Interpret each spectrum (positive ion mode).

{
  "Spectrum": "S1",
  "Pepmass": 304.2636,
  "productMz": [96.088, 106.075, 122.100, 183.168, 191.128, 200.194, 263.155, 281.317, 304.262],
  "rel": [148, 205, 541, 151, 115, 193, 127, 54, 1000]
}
Ion formula C20H34NO+; adduct and structure open. Some main peaks are unassigned, so the spectrum may be mixed. Elutes at 414 s.

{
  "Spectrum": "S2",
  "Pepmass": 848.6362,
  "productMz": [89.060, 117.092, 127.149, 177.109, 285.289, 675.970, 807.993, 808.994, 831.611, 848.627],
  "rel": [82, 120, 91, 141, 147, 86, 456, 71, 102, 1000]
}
Precursor loses NH3 to 831.611. Fragments with one fitting formula: 127.149 C9H19+, 117.092 C6H13O2+, 89.060 C4H9O2+. Elutes at 426 s.

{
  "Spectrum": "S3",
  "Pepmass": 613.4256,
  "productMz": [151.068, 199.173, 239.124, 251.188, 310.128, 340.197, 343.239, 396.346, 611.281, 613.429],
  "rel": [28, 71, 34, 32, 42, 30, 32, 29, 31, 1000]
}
Unknown. Elutes at 486 s.

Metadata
Source: Homo sapiens
Acquired on: maXis
Study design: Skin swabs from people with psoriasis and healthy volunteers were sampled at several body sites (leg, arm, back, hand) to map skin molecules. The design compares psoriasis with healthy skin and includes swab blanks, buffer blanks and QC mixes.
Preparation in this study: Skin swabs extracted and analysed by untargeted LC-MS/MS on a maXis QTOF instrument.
Clinical group: healthy
Material: skin swab
Dataset: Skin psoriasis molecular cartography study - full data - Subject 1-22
